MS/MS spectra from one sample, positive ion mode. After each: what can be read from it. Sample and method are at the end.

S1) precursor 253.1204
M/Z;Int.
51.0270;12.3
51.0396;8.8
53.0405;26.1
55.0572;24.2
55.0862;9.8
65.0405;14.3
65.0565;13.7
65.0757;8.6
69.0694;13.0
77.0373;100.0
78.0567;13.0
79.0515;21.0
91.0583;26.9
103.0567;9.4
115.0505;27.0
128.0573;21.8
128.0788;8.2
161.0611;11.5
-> Composition C15H18NaO2+; not identified further. Another ion of the same compound would help confirm this. RT 299 s.

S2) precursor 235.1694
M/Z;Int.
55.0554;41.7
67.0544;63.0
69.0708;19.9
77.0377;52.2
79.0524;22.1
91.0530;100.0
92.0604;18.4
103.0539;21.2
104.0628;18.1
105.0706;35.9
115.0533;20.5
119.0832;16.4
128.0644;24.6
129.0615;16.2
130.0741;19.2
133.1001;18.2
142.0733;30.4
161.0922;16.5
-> C15H23O2+; most likely C15H22O2 as [M+H]+. No structure assigned. RT 300 s.
Peaks:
  55.0554 C4H7+
  67.0544 C5H7+
  69.0708 C5H9+
  77.0377 C6H5+
  91.0530 C7H7+
  103.0539 C8H7+
  104.0628 C8H8+•
  105.0706 C8H9+
  115.0533 C9H7+
  133.1001 C10H13+

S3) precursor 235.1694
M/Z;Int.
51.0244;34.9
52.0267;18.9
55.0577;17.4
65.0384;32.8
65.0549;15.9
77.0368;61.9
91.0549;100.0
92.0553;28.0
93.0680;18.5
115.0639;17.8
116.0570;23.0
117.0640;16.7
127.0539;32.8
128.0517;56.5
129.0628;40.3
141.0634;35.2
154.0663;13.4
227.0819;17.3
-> C15H23O2+; most likely C15H22O2 as [M+H]+. No structure assigned. Much of the strong signal is not assigned to this ion. RT 300 s.

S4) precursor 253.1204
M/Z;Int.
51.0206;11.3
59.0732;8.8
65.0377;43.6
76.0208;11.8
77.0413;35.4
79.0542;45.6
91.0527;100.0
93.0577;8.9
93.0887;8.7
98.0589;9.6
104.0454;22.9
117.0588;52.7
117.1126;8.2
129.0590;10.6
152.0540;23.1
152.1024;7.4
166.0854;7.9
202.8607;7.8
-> C15H18NaO2+; most likely C15H18O2 as [M+Na]+. No structure assigned. Another ion of the same compound would help confirm this. RT 304 s.
Peaks:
  65.0377 C5H5+
  79.0542 C6H7+

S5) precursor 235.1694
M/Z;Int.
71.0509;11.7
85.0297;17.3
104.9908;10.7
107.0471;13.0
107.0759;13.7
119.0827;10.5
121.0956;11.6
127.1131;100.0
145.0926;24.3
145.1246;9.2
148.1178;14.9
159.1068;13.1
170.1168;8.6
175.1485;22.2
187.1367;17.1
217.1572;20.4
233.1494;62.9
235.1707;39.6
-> Composition C15H23O2+; not identified further. RT 305 s.

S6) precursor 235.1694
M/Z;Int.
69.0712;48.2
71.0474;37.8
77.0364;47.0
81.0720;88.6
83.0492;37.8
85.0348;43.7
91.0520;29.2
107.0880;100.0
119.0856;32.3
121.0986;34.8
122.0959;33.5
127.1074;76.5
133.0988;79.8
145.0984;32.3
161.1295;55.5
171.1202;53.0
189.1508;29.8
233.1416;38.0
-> Composition C15H23O2+; not identified further. Much of the strong signal is not assigned to this ion. RT 305 s.

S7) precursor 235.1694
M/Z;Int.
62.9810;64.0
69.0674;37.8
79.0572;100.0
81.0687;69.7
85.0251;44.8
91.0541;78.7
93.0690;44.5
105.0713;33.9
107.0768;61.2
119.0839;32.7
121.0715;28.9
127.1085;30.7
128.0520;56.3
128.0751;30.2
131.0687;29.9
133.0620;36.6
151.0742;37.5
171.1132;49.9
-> C15H23O2+; most likely C15H22O2 as [M+H]+. No structure assigned. Much of the strong signal is not assigned to this ion. RT 305 s.

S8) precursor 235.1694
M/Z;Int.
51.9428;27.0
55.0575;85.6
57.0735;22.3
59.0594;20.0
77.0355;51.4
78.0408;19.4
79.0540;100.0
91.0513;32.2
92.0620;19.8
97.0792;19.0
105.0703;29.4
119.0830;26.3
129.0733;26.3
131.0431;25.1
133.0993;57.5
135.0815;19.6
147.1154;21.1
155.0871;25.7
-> Composition C15H23O2+; not identified further. Much of the strong signal is not assigned to this ion. RT 306 s.

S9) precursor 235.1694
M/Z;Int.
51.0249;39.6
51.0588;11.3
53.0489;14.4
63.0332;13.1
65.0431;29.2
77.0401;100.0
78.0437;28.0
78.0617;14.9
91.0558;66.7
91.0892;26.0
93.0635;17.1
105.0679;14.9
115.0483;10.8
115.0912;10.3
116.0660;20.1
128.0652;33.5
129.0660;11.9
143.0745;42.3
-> C15H23O2+; most likely C15H22O2 as [M+H]+. No structure assigned. Much of the strong signal is not assigned to this ion. RT 306 s.

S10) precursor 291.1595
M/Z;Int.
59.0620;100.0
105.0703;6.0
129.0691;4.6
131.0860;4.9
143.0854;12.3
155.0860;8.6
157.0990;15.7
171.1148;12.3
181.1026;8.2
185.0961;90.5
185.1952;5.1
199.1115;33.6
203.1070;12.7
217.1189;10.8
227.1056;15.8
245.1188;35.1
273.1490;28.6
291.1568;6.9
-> C17H23O4+; most likely C17H22O4 as [M+H]+. No structure assigned. RT 307 s.
Peaks:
  105.0703 C8H9+
  129.0691 C10H9+
  131.0860 C10H11+
  143.0854 C11H11+
  155.0860 C12H11+
  185.0961 C13H13O+
  199.1115 C14H15O+
  203.1070 C13H15O2+
  227.1056 C15H15O2+
  245.1188 C15H17O3+
  273.1490 C17H21O3+
  291.1568 precursor

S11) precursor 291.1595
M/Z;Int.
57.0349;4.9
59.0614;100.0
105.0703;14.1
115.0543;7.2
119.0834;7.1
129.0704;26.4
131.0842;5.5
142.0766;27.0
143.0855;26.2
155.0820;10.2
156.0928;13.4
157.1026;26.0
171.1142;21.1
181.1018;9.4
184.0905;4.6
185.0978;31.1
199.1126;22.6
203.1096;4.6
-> Tentative composition C17H23O4+. A better scan would help confirm this. RT 307 s.

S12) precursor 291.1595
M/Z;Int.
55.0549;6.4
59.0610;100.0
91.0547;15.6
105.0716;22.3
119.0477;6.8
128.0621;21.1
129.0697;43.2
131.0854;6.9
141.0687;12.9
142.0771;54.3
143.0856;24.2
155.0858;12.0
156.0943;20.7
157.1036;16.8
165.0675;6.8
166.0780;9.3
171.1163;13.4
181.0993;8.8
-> C17H23O4+; most likely C17H22O4 as [M+H]+. No structure assigned. RT 308 s.
Peaks:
  55.0549 C4H7+
  91.0547 C7H7+
  128.0621 C10H8+•
  129.0697 C10H9+
  131.0854 C10H11+
  141.0687 C11H9+
  142.0771 C11H10+•
  143.0856 C11H11+
  155.0858 C12H11+
  156.0943 C12H12+•
  171.1163 C13H15+

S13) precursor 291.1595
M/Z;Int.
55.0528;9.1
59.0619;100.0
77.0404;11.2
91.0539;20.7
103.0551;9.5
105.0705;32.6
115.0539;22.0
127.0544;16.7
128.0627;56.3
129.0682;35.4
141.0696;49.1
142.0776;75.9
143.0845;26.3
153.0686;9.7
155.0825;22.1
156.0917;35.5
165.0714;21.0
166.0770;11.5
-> Tentative composition C17H23O4+. RT 308 s.
Peaks:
  91.0539 C7H7+
  103.0551 C8H7+
  105.0705 C8H9+
  115.0539 C9H7+
  127.0544 C10H7+
  128.0627 C10H8+•
  141.0696 C11H9+
  142.0776 C11H10+•
  143.0845 C11H11+
  153.0686 C12H9+

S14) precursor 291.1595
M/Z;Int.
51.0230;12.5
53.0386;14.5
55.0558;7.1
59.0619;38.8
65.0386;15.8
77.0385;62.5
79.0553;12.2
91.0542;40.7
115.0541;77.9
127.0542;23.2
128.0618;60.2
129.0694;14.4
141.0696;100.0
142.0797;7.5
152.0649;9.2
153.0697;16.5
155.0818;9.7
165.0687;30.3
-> C17H23O4+; most likely C17H22O4 as [M+H]+. No structure assigned. RT 308 s.
Peaks:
  51.0230 C4H3+
  53.0386 C4H5+
  65.0386 C5H5+
  77.0385 C6H5+
  79.0553 C6H7+
  91.0542 C7H7+
  115.0541 C9H7+
  127.0542 C10H7+
  128.0618 C10H8+•
  129.0694 C10H9+
  141.0696 C11H9+
  153.0697 C12H9+

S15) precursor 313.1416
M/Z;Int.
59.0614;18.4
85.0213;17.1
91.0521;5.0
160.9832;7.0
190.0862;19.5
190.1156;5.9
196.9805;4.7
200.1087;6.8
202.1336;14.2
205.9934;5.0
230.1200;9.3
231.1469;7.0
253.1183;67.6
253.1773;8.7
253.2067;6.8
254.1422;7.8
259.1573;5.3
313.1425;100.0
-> Tentative composition C17H22NaO4+. Another ion of the same compound would help confirm this. RT 309 s.

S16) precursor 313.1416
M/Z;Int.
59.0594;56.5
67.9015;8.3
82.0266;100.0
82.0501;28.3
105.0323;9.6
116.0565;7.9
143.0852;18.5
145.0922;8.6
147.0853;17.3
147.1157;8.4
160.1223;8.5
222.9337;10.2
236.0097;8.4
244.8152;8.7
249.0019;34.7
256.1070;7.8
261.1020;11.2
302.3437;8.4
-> Tentative composition C17H22NaO4+. Another ion of the same compound would help confirm this. Much of the strong signal is not assigned to this ion. RT 309 s.

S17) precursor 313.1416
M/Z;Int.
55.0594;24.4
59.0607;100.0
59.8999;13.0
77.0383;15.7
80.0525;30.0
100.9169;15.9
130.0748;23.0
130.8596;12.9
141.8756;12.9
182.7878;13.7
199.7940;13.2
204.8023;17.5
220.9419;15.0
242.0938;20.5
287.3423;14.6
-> Tentative composition C17H22NaO4+. Another ion of the same compound would help confirm this. Much of the strong signal is not assigned to this ion. RT 310 s.

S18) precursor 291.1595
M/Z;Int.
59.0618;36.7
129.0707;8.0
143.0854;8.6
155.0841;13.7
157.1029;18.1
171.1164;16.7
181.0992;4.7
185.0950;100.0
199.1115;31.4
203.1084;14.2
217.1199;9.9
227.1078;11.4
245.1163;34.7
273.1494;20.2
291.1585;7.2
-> C17H23O4+; most likely C17H22O4 as [M+H]+. No structure assigned. RT 311 s.
Peaks:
  129.0707 C10H9+
  143.0854 C11H11+
  171.1164 C13H15+
  185.0950 C13H13O+
  199.1115 C14H15O+
  227.1078 C15H15O2+
  245.1163 C15H17O3+
  273.1494 C17H21O3+
  291.1585 precursor

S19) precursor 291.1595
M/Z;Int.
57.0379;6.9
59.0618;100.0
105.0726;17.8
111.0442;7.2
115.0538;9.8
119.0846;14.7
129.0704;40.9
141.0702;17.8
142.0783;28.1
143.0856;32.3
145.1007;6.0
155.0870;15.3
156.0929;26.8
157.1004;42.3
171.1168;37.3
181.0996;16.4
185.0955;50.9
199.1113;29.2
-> C17H23O4+; most likely C17H22O4 as [M+H]+. No structure assigned. RT 312 s.
Peaks:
  111.0442 C6H7O2+
  115.0538 C9H7+
  119.0846 C9H11+
  129.0704 C10H9+
  141.0702 C11H9+
  142.0783 C11H10+•
  143.0856 C11H11+
  145.1007 C11H13+
  156.0929 C12H12+•
  157.1004 C12H13+
  171.1168 C13H15+
  185.0955 C13H13O+
  199.1113 C14H15O+

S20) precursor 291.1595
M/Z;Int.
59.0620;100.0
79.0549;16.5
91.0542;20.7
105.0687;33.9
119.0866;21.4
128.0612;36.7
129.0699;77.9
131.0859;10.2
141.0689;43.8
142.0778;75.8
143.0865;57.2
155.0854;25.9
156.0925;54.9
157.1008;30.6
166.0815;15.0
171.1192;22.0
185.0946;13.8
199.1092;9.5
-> C17H23O4+; most likely C17H22O4 as [M+H]+. No structure assigned. RT 312 s.
Peaks:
  79.0549 C6H7+
  91.0542 C7H7+
  105.0687 C8H9+
  119.0866 C9H11+
  128.0612 C10H8+•
  129.0699 C10H9+
  131.0859 C10H11+
  141.0689 C11H9+
  142.0778 C11H10+•
  143.0865 C11H11+
  155.0854 C12H11+
  156.0925 C12H12+•
  157.1008 C12H13+
  185.0946 C13H13O+

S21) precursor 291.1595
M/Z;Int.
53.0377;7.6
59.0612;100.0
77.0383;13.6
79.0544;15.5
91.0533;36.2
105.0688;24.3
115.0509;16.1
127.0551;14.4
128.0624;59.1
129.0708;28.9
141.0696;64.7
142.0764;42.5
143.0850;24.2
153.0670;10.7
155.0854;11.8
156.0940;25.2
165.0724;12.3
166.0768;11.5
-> Tentative composition C17H23O4+. RT 312 s.
Peaks:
  53.0377 C4H5+
  77.0383 C6H5+
  79.0544 C6H7+
  91.0533 C7H7+
  105.0688 C8H9+
  127.0551 C10H7+
  128.0624 C10H8+•
  129.0708 C10H9+
  141.0696 C11H9+
  143.0850 C11H11+
  155.0854 C12H11+
  156.0940 C12H12+•

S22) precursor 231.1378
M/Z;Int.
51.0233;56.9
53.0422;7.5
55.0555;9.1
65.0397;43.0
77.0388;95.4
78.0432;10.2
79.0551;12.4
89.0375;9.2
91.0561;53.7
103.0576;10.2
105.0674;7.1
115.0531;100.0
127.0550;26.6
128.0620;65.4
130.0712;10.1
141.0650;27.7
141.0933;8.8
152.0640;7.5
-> C15H19O2+; most likely C15H18O2 as [M+H]+. No structure assigned. RT 314 s.
Peaks:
  51.0233 C4H3+
  65.0397 C5H5+
  77.0388 C6H5+
  79.0551 C6H7+
  89.0375 C7H5+
  115.0531 C9H7+
  127.0550 C10H7+
  128.0620 C10H8+•

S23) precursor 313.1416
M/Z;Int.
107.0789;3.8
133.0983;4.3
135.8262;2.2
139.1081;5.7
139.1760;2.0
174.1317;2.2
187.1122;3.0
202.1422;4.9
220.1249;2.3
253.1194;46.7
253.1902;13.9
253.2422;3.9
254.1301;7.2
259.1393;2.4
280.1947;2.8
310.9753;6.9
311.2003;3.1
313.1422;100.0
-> Tentative composition C17H22NaO4+. RT 315 s.
Peaks:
  139.1081 C7H16NaO+
  187.1122 C13H15O+
  253.1194 C15H18NaO2+
  254.1301 C17H18O2+•
  313.1422 precursor

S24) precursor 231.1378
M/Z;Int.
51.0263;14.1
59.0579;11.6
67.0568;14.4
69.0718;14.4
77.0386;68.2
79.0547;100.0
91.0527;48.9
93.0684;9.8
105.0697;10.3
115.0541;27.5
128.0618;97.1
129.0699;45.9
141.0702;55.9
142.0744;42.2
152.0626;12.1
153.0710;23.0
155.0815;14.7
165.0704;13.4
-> C15H19O2+; most likely C15H18O2 as [M+H]+. No structure assigned. RT 335 s.
Peaks:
  77.0386 C6H5+
  79.0547 C6H7+
  105.0697 C8H9+
  115.0541 C9H7+
  128.0618 C10H8+•
  129.0699 C10H9+
  141.0702 C11H9+
  152.0626 C12H8+•
  153.0710 C12H9+
  165.0704 C13H9+

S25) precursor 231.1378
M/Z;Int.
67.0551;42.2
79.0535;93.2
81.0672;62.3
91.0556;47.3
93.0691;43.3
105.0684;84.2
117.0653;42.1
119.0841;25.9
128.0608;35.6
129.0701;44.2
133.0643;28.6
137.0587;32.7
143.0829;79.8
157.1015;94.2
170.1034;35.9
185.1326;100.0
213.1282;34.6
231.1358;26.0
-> Composition C15H19O2+; not identified further. RT 337 s.

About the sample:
Sample origin: Sarcandra glabra
MS platform: 6520B Q-TOF LC/MS
Study design: Library of MS/MS spectra of lindenane sesquiterpenoid standards isolated from Sarcandra glabra. Each run is a single purified compound, so there is no comparative experimental design.
Preparation in this study: Purified compound standards analysed by LC-MS/MS on an Agilent 6520B Q-TOF in positive ion mode.
Sample metadata: run type: standard; material: lindenane sesquiterpenoid standard, formula C15H18O2
Dataset: Lindenane sesquiterpenoids from Sarcandra glabra
Keywords: Sarcandra glabra, Lindenane sesquiterpenoid
